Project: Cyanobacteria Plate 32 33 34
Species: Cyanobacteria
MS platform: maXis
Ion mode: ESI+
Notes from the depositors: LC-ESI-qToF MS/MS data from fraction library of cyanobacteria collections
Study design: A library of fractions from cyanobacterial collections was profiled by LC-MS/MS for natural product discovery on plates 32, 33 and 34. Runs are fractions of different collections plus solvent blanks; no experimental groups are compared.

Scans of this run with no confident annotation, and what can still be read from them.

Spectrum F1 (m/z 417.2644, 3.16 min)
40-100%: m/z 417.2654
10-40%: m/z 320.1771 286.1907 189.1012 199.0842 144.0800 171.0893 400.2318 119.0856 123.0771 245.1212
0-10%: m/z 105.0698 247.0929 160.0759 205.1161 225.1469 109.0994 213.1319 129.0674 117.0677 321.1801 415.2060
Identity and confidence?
Low-mass fragments fit 144.0800 C10H10N+, 119.0856 C9H11+, 105.0698 C8H9+. No confident formula. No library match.

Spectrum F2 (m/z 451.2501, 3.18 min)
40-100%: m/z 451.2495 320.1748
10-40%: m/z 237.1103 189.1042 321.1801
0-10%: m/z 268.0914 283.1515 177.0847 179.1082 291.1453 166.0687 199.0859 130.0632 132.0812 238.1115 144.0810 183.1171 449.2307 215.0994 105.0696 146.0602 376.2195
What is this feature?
Low-mass fragments fit 144.0810 C10H10N+, 132.0812 C9H10N+, 105.0696 C8H9+. No confident formula. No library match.

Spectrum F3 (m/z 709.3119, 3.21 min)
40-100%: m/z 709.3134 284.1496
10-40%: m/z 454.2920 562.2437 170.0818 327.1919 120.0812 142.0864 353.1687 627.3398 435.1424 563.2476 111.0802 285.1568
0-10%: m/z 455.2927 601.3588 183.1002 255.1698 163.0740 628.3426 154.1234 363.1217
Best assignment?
Low-mass fragments fit 170.0818 C8H12NO3+, 154.1234 C9H16NO+, 120.0812 C8H10N+. Commonly read as 120.0812 (phenylalanine immonium), though other structures fit. No confident formula. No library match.

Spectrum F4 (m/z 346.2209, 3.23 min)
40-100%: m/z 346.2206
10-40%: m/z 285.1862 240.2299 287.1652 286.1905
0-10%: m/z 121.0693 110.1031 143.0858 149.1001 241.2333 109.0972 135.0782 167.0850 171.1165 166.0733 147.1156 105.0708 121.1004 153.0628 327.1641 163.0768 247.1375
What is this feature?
Low-mass fragments fit 171.1165 C13H15+, 143.0858 C11H11+, 121.1004 C9H13+, 105.0708 C8H9+. No confident formula. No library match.

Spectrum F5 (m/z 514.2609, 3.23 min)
40-100%: m/z 514.2614 [C27H41NNaO5S+ precursor]
10-40%: m/z 512.2143
0-10%: m/z 107.0850 [C8H11+] 133.1007 [C10H13+] 300.1532 400.2467 163.1107 [C11H15O+] 378.2513 [C24H35NaO2+•] 365.2253 511.3152
What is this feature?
Ion formula probably C27H41NNaO5S+. Another ion of the same compound would help confirm this.

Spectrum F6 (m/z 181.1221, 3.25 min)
40-100%: m/z 181.1233 [C11H17O2+ precursor]
10-40%: m/z 135.1161 [C10H15+] 163.1123 [C11H15O+] 107.0860 [C8H11+] 145.1017 [C11H13+] 101.0026 93.0703 [C7H9+]
0-10%: m/z 121.0996 105.0682 106.0759 136.1194 91.0543 [C7H7+] 139.0775 109.1000 [C8H13+] 119.0848 [C9H11+] 162.1322
Which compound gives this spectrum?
Likely Dihydroactinidiolide, CC1(C)CCCC2(C)OC(=O)C=C12 (C11H16O2, [M+H]+).
Ranked candidates for C11H16O2 [M+H]+: Dihydroactinidiolide, CC1(C)CCCC2(C)OC(=O)C=C12, p=0.80; none of these, p=0.20

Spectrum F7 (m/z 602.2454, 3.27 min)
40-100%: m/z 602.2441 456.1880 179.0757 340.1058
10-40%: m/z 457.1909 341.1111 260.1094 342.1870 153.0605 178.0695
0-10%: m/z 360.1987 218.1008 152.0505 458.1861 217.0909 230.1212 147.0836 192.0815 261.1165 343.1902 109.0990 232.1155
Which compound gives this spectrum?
Losses from the precursor: C6H10O4 to 456.1880. Low-mass fragments fit 152.0505 C11H6N+. Candidate ion formulas, none certain: C26H45NNaO9S2+ (100% of fragment height). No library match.

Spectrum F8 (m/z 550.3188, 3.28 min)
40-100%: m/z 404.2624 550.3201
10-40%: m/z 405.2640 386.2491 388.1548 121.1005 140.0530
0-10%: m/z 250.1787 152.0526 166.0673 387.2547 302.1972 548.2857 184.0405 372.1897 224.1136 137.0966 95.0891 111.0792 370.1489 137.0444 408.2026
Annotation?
Losses from the precursor: C6H10O4 to 404.2624. Low-mass fragments fit 137.0966 C9H13O+, 121.1005 C9H13+. No confident formula. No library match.

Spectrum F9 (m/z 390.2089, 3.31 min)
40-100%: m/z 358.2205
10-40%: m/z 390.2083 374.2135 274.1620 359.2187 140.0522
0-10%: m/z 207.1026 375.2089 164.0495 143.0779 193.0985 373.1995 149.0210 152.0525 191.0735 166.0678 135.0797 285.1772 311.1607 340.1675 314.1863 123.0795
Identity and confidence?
Candidate ion formulas, none certain: C22H32NO3S+ (66% of fragment height). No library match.

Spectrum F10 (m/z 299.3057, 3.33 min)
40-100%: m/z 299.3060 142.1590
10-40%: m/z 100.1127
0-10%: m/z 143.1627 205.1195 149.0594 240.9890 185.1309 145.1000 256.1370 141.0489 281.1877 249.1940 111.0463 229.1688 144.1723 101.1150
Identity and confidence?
Low-mass fragments fit 142.1590 C9H20N+, 100.1127 C6H14N+. Candidate ion formulas, none certain: C18H39N2O+ (32% of fragment height). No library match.

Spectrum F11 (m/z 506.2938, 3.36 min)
40-100%: m/z 506.2929 [C28H44NO5S+ precursor]
10-40%: m/z 346.2188 [C21H32NOS+]
0-10%: m/z 347.2239 328.2075 [C21H30NS+] 348.2151 [C20H30NO4+] 171.1170 [C13H15+] 166.0695 [C9H12NS+] 145.1020 [C11H13+] 504.2701 248.1588 139.0451 99.0398 107.0833 134.0951 147.1147 152.0543 [C4H10NO5+] 93.0716 151.0612 181.0935 362.2132 [C21H32NO2S+] 117.0697 [C9H9+] 139.1260
Annotation?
Ion formula probably C28H44NO5S+. Likely class: Macrolides and analogues.
Ranked candidates for C28H43NO5S [M+H]+: CC(=Cc1csc(C)n1)C1CC=C(CCO)CCCC(C)C(O)C(C)C(=O)C(C)(C)CCC(=O)O1, p=0.06; CC(=Cc1csc(C)n1)C1CC=CCCCCCC(C)C(=O)C(C)C(O)C(C)(C)C(O)CC(=O)O1 (in silico), p=0.04; CC(=Cc1csc(C)n1)C1CC=C(CO)CCCC(C)C(C)C(C)C(=O)C(C)(C)C(O)CC(=O)O1, p=0.04; none of these, p=0.86

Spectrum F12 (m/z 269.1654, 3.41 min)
40-100%: m/z 105.0699 [C8H9+] 269.1656 [C17H21N2O+ precursor]
10-40%: m/z 122.0974 [C8H12N+] 106.0722
0-10%: m/z 186.1129 148.0762 [C9H10NO+] 103.0540 [C8H7+] 167.0863 [C13H11+] 183.1189 192.1402 191.0992 173.0912
Best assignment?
Tentatively 1,3-Diphenethylurea, O=C(NCCc1ccccc1)NCCc1ccccc1 (C17H20N2O, [M+H]+). Likely class: Benzene and substituted derivatives.
Ranked candidates for C17H20N2O [M+H]+: 1,3-Diphenethylurea, O=C(NCCc1ccccc1)NCCc1ccccc1, p=0.58; none of these, p=0.42

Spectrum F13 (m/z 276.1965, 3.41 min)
40-100%: m/z 276.1964 [C17H26NO2+ precursor] 121.0649 [C8H9O+]
10-40%: m/z 215.1446 138.0898 122.0673 274.2781 159.0778 147.1159 [C11H15+] 121.0975 201.1638 [C15H21+]
0-10%: m/z 156.1384 [C9H18NO+] 180.1359 123.1170 [C9H15+] 105.0707 [C8H9+] 137.0595 [C8H9O2+] 164.1430 [C11H18N+] 187.1475 [C14H19+] 201.0857 145.1003 [C11H13+] 206.1164 [C12H16NO2+] 127.0778 161.0964 [C11H13O+]
What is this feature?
Ion C17H26NO2+, likely [M+H]+ of C17H25NO2; structure open.

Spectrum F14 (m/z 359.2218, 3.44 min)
40-100%: m/z 109.1009 [C8H13+] 161.0953 [C11H13O+] 189.0923
10-40%: m/z 341.2106 [C22H29O3+] 359.2224 [C22H31O4+ precursor] 133.1001 [C10H13+] 105.0696 [C8H9+] 127.1116 [C8H15O+] 179.1048 145.1024 143.0860 [C11H11+] 342.2119 159.0804 [C11H11O+] 95.0490 [C6H7O+] 109.0638 [C7H9O+]
0-10%: m/z 142.0725 110.1025 197.1358 155.0850 [C12H11+] 174.0683 107.0866 131.0872
What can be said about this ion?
Ion C22H31O4+, likely [M+H]+ of C22H30O4; structure open.
Ranked candidates for C22H30O4 [M+H]+: CC(C=CC=C(C)C(=O)CC12OC1(C)CC(O)CC2(C)C)=CC=CC=O (in silico), p=0.11; none of these, p=0.89

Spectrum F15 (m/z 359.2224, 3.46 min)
40-100%: m/z 109.1009 [C8H13+] 161.0979 189.0891
10-40%: m/z 341.2131 [C22H29O3+] 357.2044 359.2249 [C22H31O4+ precursor] 105.0693 [C8H9+] 133.1023 145.1047 146.0730 [C10H10O+•] 119.0872 128.0616 [C10H8+•] 174.0685 [C11H10O2+•] 141.0547 [C7H9O3+] 110.1035
0-10%: m/z 147.1127 143.0860 [C11H11+] 157.1007 [C12H13+] 175.1122 [C12H15O+] 144.0876 357.1637 162.1028
Best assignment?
Ion C22H31O4+, likely [M+H]+ of C22H30O4; structure open.
Ranked candidates for C22H30O4 [M+H]+: CC(C=CC=C(C)C(=O)CC12OC1(C)CC(O)CC2(C)C)=CC=CC=O (in silico), p=0.11; none of these, p=0.89

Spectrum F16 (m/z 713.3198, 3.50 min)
40-100%: m/z 713.3184 [C34H50N4NaO9S+ precursor] 649.3214 650.3212
10-40%: m/z 621.3268 563.2495 651.3287
0-10%: m/z 564.2612 524.3006 357.2106 552.2655 187.1074 [C8H15N2O3+] 375.1429 562.2825 580.2922 195.0981 524.2616 347.1509 353.1730 318.2057 358.2105 622.3267 [C33H49N3NaO5S+] 510.2214
What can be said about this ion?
Ion formula probably C34H50N4NaO9S+.
Ranked candidates for C34H50N4O9S [M+Na]+: Microginin 690, CCCCCCCC(N)C(O)C(=O)N(C)C(CC[S+](C)[O-])C(=O)NC(Cc1ccc(O)cc1)C(=O)NC(Cc1ccc(O)cc1)C(=O)O, p=0.42; none of these, p=0.58

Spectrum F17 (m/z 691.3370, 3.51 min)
40-100%: m/z 627.3390 353.1709 [C17H25N2O6+]
10-40%: m/z 628.3412 142.0856 [C7H12NO2+] 170.0812 [C8H12NO3+]
0-10%: m/z 629.3450 111.0798 [C7H11O+] 354.1744 230.1522 188.0914 [C8H14NO4+] 691.3378 [C34H51N4O9S+ precursor] 174.1272 [C12H16N+] 120.0806 [C8H10N+] 480.2720 281.1466 183.1011 [C10H15O3+] 275.1754 [C16H23N2O2+] 219.1485 258.1501 166.0853 481.2710 599.3475
What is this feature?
Ion formula probably C34H51N4O9S+. Another ion of the same compound would help confirm this.

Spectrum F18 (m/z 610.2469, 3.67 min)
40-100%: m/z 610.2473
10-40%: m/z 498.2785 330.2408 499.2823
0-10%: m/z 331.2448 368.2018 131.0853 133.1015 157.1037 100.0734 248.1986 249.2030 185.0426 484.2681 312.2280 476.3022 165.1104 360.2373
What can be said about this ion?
Low-mass fragments fit 133.1015 C10H13+, 131.0853 C10H11+. No confident formula. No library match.

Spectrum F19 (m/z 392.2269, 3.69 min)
40-100%: m/z 392.2259 [C22H34NO3S+ precursor]
10-40%: m/z 166.0691 [C9H12NS+] 374.2151 [C22H32NO2S+] 161.0961 [C11H13O+]
0-10%: m/z 137.0419 [C8H9S+] 342.1882 [C21H28NOS+] 107.0486 [C7H7O+] 180.0835 [C10H14NS+] 140.0523 [C7H10NS+] 194.0999 [C11H16NS+] 97.0106 [C5H5S+] 152.0534 [C8H10NS+] 138.0370 [C7H8NS+] 99.0247 153.0610 [C8H11NS+•] 117.0707 [C9H9+] 360.1999 [C21H30NO2S+] 105.0690 [C8H9+] 159.0807 [C11H11O+] 375.2192 193.0673 [C11H13OS+] 227.1419 [C16H19O+]
Best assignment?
Ion formula probably C22H34NO3S+.

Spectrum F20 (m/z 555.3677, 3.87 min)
40-100%: m/z 555.3663 [C32H52NaO6+ precursor]
10-40%: m/z 433.2572
0-10%: m/z 277.1427 307.1873 [C16H28NaO4+] 222.0917 259.1308 [C14H20NaO3+] 553.3288 537.3643 289.1552 149.0965 [C10H13O+] 177.0563 435.2556 236.1051 [C13H16O4+•] 415.2462 519.2360 287.1605 [C16H24NaO3+] 434.2585 553.2585 278.1530 [C16H22O4+•] 310.1552 [C18H23NaO3+•] 142.0840 260.1193 [C19H16O+•]
Best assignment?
Ion formula probably C32H52NaO6+.
Ranked candidates for C32H52O6 [M+Na]+: dictyostatin, C=CC=CC(C)C1OC(=O)C=CC=CC(C)C(O)CC(O)C=CC(C)C(O)C(C)CC(C)CCC(O)C1C, p=0.44; none of these, p=0.56

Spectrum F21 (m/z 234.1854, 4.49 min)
40-100%: m/z 234.1853 [C15H24NO+ precursor] 105.0336 [C7H5O+]
10-40%: m/z 178.1267
0-10%: m/z 104.0472 122.0598 [C7H8NO+] 172.1098
What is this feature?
Tentatively N,N-dibutylbenzamide, CCCCN(CCCC)C(=O)c1ccccc1 (C15H23NO, [M+H]+). Likely class: Benzene and substituted derivatives.
Ranked candidates for C15H23NO [M+H]+: N,N-dibutylbenzamide, CCCCN(CCCC)C(=O)c1ccccc1, p=0.50; none of these, p=0.50

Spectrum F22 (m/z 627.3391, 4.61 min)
40-100%: m/z 627.3401 [C33H47N4O8+ precursor] 353.1720 [C17H25N2O6+]
10-40%: m/z 142.0864 [C7H12NO2+] 170.0817 [C8H12NO3+] 188.0893 354.1723 174.1255 111.0800 [C7H11O+]
0-10%: m/z 275.1692 143.0886 189.0930 281.1466 284.1510 311.1526 [C22H19N2+] 231.1588 258.1432 [C11H20N3O4+] 211.1098 [C13H13N3+•] 415.2279 [C28H31O3+] 480.2766 120.0797 [C8H10N+] 219.1501 [C13H19N2O+] 166.0861 [C9H12NO2+]
Annotation?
Ion C33H47N4O8+, likely [M+H]+ of C33H46N4O8; structure open.
